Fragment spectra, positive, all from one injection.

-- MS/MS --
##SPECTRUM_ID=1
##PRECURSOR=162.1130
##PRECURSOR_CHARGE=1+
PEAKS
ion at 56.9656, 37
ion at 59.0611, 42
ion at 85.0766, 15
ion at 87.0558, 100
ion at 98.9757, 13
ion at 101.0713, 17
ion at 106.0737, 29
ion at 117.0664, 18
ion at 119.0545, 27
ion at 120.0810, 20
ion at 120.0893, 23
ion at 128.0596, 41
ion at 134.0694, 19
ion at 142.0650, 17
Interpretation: Tentative composition C7H16NO3+. This scan alone may not settle the call. Much of the strong signal is not assigned to this ion. Eluted at 167 s.

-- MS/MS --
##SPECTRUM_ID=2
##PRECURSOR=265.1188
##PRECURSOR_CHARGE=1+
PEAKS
ion at 95.0496, 46 <C6H7O+ loss of C7H10N2O3>
ion at 105.0703, 61 <C8H9+ loss of C5H8N2O4>
ion at 111.0444, 97 <C6H7O2+ loss of C7H10N2O2>
ion at 119.0858, 50 <C9H11+ loss of C4H6N2O4>
ion at 131.0857, 42 <C10H11+ loss of C3H6N2O4>
ion at 133.0650, 45 <C9H9O+ loss of C4H8N2O3>
ion at 145.1013, 41 <C11H13+ loss of C2H4N2O4>
ion at 147.0806, 64 <C10H11O+ loss of C3H6N2O3>
ion at 159.0805, 49 <C11H11O+ loss of C2H6N2O3>
ion at 159.1169, 43 <C12H15+ loss of CH2N2O4>
ion at 175.0754, 66 <C11H11O2+ loss of C2H6N2O2>
ion at 187.1119, 35
ion at 193.0861, 100 <C11H13O3+ loss of C2H4N2O>
ion at 247.1327, 32
Interpretation: Likely Phenylacetylglutamine, NC(=O)CCC(NC(=O)Cc1ccccc1)C(=O)O (C13H16N2O4, [M+H]+). Class: Carboxylic acids and derivatives. This scan alone may not settle the call. (p = 0.72). Eluted at 166 s.
Chance of each structure for C13H16N2O4 [M+H]+: 0.72 Phenylacetylglutamine, NC(=O)CCC(NC(=O)Cc1ccccc1)C(=O)O | 0.28 not listed

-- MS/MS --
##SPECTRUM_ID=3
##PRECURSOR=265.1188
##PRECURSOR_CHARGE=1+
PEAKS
ion at 95.0496, 42 <C6H7O+ loss of C7H10N2O3>
ion at 105.0703, 61 <C8H9+ loss of C5H8N2O4>
ion at 111.0444, 100 <C6H7O2+ loss of C7H10N2O2>
ion at 119.0858, 54 <C9H11+ loss of C4H6N2O4>
ion at 131.0857, 39 <C10H11+ loss of C3H6N2O4>
ion at 133.0649, 41 <C9H9O+ loss of C4H8N2O3>
ion at 145.1013, 38 <C11H13+ loss of C2H4N2O4>
ion at 147.0805, 62 <C10H11O+ loss of C3H6N2O3>
ion at 159.0805, 50 <C11H11O+ loss of C2H6N2O3>
ion at 159.1169, 43 <C12H15+ loss of CH2N2O4>
ion at 175.0755, 63 <C11H11O2+ loss of C2H6N2O2>
ion at 187.1118, 32
ion at 193.0861, 99 <C11H13O3+ loss of C2H4N2O>
ion at 247.1328, 31
Interpretation: Likely Phenylacetylglutamine, NC(=O)CCC(NC(=O)Cc1ccccc1)C(=O)O (C13H16N2O4, [M+H]+). This scan alone may not settle the call. (p = 0.72). Eluted at 166 s.
Chance of each structure for C13H16N2O4 [M+H]+: 0.72 Phenylacetylglutamine, NC(=O)CCC(NC(=O)Cc1ccccc1)C(=O)O | 0.28 not listed

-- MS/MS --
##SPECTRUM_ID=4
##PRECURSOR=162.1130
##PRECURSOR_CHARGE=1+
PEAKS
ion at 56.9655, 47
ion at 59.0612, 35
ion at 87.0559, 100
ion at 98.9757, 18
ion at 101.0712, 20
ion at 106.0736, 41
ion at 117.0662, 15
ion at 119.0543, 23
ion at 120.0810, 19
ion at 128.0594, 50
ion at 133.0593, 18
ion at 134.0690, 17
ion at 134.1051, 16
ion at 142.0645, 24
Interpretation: Tentative composition C7H16NO3+. This scan alone may not settle the call. Much of the strong signal is not assigned to this ion. Eluted at 166 s.

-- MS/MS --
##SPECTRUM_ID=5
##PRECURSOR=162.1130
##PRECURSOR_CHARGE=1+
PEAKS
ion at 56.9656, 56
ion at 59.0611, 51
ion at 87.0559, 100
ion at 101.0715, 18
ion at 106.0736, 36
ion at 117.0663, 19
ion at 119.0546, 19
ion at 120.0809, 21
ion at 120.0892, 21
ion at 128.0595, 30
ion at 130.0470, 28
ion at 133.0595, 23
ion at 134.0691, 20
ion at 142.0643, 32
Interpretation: Tentative composition C7H16NO3+. This scan alone may not settle the call. Much of the strong signal is not assigned to this ion. Eluted at 165 s.

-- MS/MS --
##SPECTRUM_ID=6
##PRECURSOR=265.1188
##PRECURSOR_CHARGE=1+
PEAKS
ion at 95.0496, 40 <C6H7O+ loss of C7H10N2O3>
ion at 105.0703, 57 <C8H9+ loss of C5H8N2O4>
ion at 111.0444, 86 <C6H7O2+ loss of C7H10N2O2>
ion at 119.0859, 43 <C9H11+ loss of C4H6N2O4>
ion at 131.0857, 37 <C10H11+ loss of C3H6N2O4>
ion at 133.0650, 39 <C9H9O+ loss of C4H8N2O3>
ion at 145.1014, 36 <C11H13+ loss of C2H4N2O4>
ion at 147.0806, 62 <C10H11O+ loss of C3H6N2O3>
ion at 159.0806, 45 <C11H11O+ loss of C2H6N2O3>
ion at 159.1169, 44 <C12H15+ loss of CH2N2O4>
ion at 175.0756, 70 <C11H11O2+ loss of C2H6N2O2>
ion at 187.1121, 35
ion at 193.0862, 100 <C11H13O3+ loss of C2H4N2O>
ion at 247.1325, 28
Interpretation: Likely Phenylacetylglutamine, NC(=O)CCC(NC(=O)Cc1ccccc1)C(=O)O (C13H16N2O4, [M+H]+). This scan alone may not settle the call. (p = 0.72). Eluted at 167 s.
Chance of each structure for C13H16N2O4 [M+H]+: 0.72 Phenylacetylglutamine, NC(=O)CCC(NC(=O)Cc1ccccc1)C(=O)O | 0.28 not listed

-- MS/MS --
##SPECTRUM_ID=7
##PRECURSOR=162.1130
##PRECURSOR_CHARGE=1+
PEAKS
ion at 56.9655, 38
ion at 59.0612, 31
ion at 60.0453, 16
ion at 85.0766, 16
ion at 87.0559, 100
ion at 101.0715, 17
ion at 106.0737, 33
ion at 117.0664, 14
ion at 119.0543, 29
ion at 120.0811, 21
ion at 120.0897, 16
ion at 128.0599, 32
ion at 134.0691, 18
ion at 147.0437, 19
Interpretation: Tentative composition C7H16NO3+. This scan alone may not settle the call. Much of the strong signal is not assigned to this ion. Eluted at 167 s.

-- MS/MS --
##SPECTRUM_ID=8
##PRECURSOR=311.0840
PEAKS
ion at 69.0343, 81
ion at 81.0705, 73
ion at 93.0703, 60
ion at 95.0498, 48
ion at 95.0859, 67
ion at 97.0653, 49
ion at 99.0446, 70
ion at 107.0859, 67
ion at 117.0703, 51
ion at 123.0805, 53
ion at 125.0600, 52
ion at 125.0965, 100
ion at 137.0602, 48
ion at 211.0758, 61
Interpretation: By mass alone: 117.0703 C9H9+, 107.0859 C8H11+, 95.0859 C7H11+, 95.0498 C6H7O+, 93.0703 C7H9+, 81.0705 C6H9+, 69.0343 C4H5O+. Eluted at 166 s.

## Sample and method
Source given for the study: chemicals
Instrument: Q Exactive Plus
Material: phenylacetyl L-glutamine
Dose: 0.1 uM
Time: 10080 min
Setting: Glass surface
Data set: Swabbing Project Massive Documents data
